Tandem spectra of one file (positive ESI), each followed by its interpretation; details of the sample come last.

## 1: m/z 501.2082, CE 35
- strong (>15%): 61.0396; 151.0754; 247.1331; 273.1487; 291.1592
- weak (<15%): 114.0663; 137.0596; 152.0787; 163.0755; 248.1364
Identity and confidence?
Fragments with one fitting formula: 151.0754 C9H11O2+, 137.0596 C8H9O2+. Tentative formulas, best first: C22H33N2O11+ (score 0.69, explains 90%). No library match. RT 6.9 min.

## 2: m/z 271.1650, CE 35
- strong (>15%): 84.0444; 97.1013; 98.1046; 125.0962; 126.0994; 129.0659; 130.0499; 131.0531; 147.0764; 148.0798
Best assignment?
Fragment formulas: 147.0764 C5H11N2O3+, 130.0499 C5H8NO3+. A weak lead: FA 8:1 amide of glutamine, C13H22N2O4, [M+H]+. RT 6.8 min.

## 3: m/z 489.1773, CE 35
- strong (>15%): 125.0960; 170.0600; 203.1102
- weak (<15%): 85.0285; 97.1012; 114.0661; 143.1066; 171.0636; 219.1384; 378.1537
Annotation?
Ion formula probably C26H25N4O6+. This scan alone may not settle the call. Some main peaks are unassigned, so the spectrum may be mixed. RT 6.7 min.

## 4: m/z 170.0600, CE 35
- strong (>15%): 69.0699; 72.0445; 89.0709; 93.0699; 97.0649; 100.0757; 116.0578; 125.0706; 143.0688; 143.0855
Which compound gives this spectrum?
Composition C11H8NO+; not identified further. This scan alone may not settle the call. Some main peaks are unassigned, so the spectrum may be mixed. RT 6.7 min.

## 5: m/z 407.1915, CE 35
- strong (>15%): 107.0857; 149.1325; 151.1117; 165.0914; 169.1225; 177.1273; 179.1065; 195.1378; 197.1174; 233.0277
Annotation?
Fragments with one fitting formula: 169.1225 C10H17O2+, 165.0914 C10H13O2+, 151.1117 C10H15O+, 149.1325 C11H17+, 107.0857 C8H11+. Formula: undetermined. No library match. RT 6.8 min.

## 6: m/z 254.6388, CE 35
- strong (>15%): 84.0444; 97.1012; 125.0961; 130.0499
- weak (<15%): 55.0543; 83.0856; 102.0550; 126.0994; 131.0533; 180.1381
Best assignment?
Formula: undetermined. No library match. RT 6.8 min.

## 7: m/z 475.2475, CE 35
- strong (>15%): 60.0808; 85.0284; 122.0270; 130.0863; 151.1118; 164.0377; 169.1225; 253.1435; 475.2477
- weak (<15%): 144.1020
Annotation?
Likely formula C22H38N2O7S ([M+H]+, ion C22H39N2O7S+). RT 7.0 min.
Structure candidates for C22H38N2O7S [M+H]+, most likely first: CCCCCC=CC(CC(=O)OC(CC(=O)[O-])C[N+](C)(C)C)SCC(NC(C)=O)C(=O)O (in silico) 0.17 | not listed 0.83

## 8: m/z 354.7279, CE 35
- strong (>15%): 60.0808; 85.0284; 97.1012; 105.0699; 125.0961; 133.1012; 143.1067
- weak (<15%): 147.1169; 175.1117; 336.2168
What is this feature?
Fragments with one fitting formula: 143.1067 C8H15O2+, 133.1012 C10H13+, 125.0961 C8H13O+, 97.1012 C7H13+, 85.0284 C4H5O2+. Possible markers: 85.0284 (the acylcarnitine marker). Formula: undetermined. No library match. RT 6.6 min.

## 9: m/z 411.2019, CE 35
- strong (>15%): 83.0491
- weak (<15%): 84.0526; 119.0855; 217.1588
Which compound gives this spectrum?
Main product ions: 217.1588 C15H21O+, 83.0491 C5H7O+. Ion formula probably C21H31O8+. RT 7.0 min.

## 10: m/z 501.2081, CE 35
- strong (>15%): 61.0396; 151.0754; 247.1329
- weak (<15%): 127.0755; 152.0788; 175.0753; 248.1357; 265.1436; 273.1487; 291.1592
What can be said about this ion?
Tentative formulas, best first: C22H33N2O11+ (score 0.81, explains 90%). If C22H33N2O11+: assigned ions: 247.1329 C15H19O3+, 151.0754 C9H11O2+. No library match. RT 6.9 min.

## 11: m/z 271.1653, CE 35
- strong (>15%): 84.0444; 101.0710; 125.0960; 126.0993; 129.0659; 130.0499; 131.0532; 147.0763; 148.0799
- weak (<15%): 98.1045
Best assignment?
Assigned ions: 147.0763 C5H11N2O3+, 130.0499 C5H8NO3+. A weak lead: FA 8:1 amide of glutamine, C13H22N2O4, [M+H]+. RT 6.9 min.

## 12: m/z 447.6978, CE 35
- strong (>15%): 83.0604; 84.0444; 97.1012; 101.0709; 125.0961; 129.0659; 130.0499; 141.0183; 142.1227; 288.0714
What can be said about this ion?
Fragments with one fitting formula: 142.1227 C8H16NO+, 130.0499 C5H8NO3+, 129.0659 C5H9N2O2+, 125.0961 C8H13O+, 84.0444 C4H6NO+. Possible markers: 84.0444 (glutamate or glutamine fragment). Formula: undetermined. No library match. RT 6.6 min.

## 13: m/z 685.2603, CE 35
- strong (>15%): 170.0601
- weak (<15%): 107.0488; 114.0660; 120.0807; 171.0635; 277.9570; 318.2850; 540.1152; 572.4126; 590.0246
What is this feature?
Fragments with one fitting formula: 120.0807 C8H10N+, 114.0660 C4H8N3O+, 107.0488 C7H7O+. Formula: undetermined. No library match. RT 6.8 min.

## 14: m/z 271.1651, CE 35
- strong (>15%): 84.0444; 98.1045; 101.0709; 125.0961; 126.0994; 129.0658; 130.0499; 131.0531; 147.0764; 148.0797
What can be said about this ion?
Peaks explained: 147.0764 C5H11N2O3+, 130.0499 C5H8NO3+, 129.0658 C5H9N2O2+. A weak lead: FA 8:1 amide of glutamine, C13H22N2O4, [M+H]+. RT 6.8 min.

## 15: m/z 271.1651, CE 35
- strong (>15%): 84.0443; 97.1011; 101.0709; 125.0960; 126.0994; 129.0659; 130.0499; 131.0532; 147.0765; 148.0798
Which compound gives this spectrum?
Main product ions: 147.0765 C5H11N2O3+, 130.0499 C5H8NO3+, 129.0659 C5H9N2O2+, 84.0443 C4H6NO+. A weak lead: FA 8:1 amide of glutamine, C13H22N2O4, [M+H]+. RT 6.8 min.

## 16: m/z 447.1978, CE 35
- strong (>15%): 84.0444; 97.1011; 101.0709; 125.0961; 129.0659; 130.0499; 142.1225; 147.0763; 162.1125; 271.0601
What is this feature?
Main product ions: 147.0763 C5H11N2O3+, 130.0499 C5H8NO3+, 84.0444 C4H6NO+. Likely formula C19H30N2O10 ([M+H]+, ion C19H31N2O10+). Likely class: Carboxylic acids and derivatives. RT 6.7 min.

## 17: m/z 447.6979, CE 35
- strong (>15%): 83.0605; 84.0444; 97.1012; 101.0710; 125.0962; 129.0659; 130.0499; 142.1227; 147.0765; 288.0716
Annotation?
Fragments with one fitting formula: 147.0765 C5H11N2O3+, 130.0499 C5H8NO3+, 129.0659 C5H9N2O2+, 125.0962 C8H13O+, 84.0444 C4H6NO+. Possible markers: 84.0444 (glutamate or glutamine fragment). Formula: undetermined. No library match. RT 6.7 min.

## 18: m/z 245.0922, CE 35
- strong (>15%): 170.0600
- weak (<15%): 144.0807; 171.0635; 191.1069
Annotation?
Neutral losses: C2H5NO2 to 170.0600. Ion formula probably C13H13N2O3+. RT 6.8 min.
Structure candidates for C13H12N2O3 [M+H]+, most likely first: Indolyl-3-acryloylglycine, O=C(O)CNC(=O)C=Cc1c[nH]c2ccccc12 0.11 | not listed 0.89

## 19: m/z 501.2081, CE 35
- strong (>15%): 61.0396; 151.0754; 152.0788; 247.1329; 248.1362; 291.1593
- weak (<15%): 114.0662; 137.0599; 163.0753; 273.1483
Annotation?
Fragments with one fitting formula: 151.0754 C9H11O2+, 137.0599 C8H9O2+. Tentative formulas, best first: C22H33N2O11+ (score 0.78, explains 93%). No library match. RT 6.9 min.

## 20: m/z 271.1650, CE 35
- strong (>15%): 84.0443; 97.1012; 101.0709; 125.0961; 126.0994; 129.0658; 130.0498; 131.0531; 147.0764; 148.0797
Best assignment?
Fragments: 147.0764 C5H11N2O3+, 130.0498 C5H8NO3+, 129.0658 C5H9N2O2+, 84.0443 C4H6NO+. A weak lead: FA 8:1 amide of glutamine, C13H22N2O4, [M+H]+. RT 6.8 min.

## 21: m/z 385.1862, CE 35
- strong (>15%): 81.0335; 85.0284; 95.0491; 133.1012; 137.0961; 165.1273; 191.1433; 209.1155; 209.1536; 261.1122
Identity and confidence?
Neutral losses: C6H8O6 to 209.1536. Tentative formulas, best first: C19H29O8+ (score 0.78, explains 89%). The first would be C19H28O8 as [M+H]+. If C19H29O8+: peaks explained: 209.1536 C13H21O2+, 137.0961 C9H13O+, 133.1012 C10H13+. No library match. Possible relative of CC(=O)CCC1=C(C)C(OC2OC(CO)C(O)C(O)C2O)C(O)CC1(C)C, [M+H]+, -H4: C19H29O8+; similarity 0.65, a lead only. RT 6.7 min.

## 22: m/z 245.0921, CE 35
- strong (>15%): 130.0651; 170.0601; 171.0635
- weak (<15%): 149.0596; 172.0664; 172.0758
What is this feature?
Neutral losses: C2H5NO2 to 170.0601. Composition C13H13N2O3+; not identified further. This scan alone may not settle the call. Some main peaks are unassigned, so the spectrum may be mixed. RT 6.7 min.

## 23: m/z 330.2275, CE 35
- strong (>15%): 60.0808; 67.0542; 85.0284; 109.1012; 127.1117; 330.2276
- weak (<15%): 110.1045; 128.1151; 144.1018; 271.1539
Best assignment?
Main product ions: 127.1117 C8H15O+, 109.1012 C8H13+, 85.0284 C4H5O2+. Likely formula C17H31NO5 ([M+H]+, ion C17H32NO5+). RT 7.0 min.

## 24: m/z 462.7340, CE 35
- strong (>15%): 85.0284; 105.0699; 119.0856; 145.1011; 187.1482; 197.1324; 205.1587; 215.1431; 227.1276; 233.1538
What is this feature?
Fragments with one fitting formula: 145.1011 C11H13+, 119.0856 C9H11+, 105.0699 C8H9+, 85.0284 C4H5O2+. Formula: undetermined. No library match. RT 6.7 min.

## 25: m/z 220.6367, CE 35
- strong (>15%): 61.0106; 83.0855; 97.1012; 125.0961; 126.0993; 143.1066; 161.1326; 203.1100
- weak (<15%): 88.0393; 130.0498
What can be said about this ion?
Formula: undetermined. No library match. RT 6.8 min.

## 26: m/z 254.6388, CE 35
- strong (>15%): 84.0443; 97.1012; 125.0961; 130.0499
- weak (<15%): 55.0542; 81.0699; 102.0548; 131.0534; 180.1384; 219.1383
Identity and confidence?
Formula: undetermined. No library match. RT 6.8 min.

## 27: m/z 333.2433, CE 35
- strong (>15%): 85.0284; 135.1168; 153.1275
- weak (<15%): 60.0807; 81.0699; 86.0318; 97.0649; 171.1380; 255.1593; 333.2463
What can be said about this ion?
Fragments with one fitting formula: 171.1380 C10H19O2+, 153.1275 C10H17O+, 135.1168 C10H15+, 85.0284 C4H5O2+, 60.0807 C3H10N+. Possible markers: 85.0284 (the acylcarnitine marker). Formula: undetermined. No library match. RT 6.8 min.

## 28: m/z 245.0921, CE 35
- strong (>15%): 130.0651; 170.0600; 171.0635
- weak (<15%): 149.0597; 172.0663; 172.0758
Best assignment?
Neutral losses: C2H5NO2 to 170.0600. Composition C13H13N2O3+; not identified further. This scan alone may not settle the call. Some main peaks are unassigned, so the spectrum may be mixed. RT 6.7 min.

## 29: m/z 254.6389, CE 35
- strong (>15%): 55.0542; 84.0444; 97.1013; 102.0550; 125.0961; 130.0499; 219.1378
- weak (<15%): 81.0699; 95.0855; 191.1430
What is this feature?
Formula: undetermined. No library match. RT 6.8 min.

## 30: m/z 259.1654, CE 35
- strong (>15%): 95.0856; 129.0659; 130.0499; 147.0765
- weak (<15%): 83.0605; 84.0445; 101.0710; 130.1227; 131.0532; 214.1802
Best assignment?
Neutral losses: C5H7NO3 to 130.1227. Fragments: 147.0765 C5H11N2O3+, 130.0499 C5H8NO3+, 129.0659 C5H9N2O2+, 95.0856 C7H11+. Tentatively 4-methylhexanoylglutamine, CCC(C)CCC(=O)NC(CCC(N)=O)C(=O)O or a related isomer (C12H22N2O4, [M+H]+). Likely class: Carboxylic acids and derivatives. RT 6.6 min.
Structure candidates for C12H22N2O4 [M+H]+, most likely first: Gln-C7:0, CCCCCCC(=O)NC(CCC(N)=O)C(=O)O 0.30 | 4-methylhexanoylglutamine, CCC(C)CCC(=O)NC(CCC(N)=O)C(=O)O 0.14 | CC(C)CCCC(=O)NC(CCC(N)=O)C(=O)O (in silico) 0.04 | not listed 0.52

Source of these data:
MS platform: Thermo Orbitrap Exploris 480
Study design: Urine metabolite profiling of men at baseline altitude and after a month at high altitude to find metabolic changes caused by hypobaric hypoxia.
Run type: pooled QC
This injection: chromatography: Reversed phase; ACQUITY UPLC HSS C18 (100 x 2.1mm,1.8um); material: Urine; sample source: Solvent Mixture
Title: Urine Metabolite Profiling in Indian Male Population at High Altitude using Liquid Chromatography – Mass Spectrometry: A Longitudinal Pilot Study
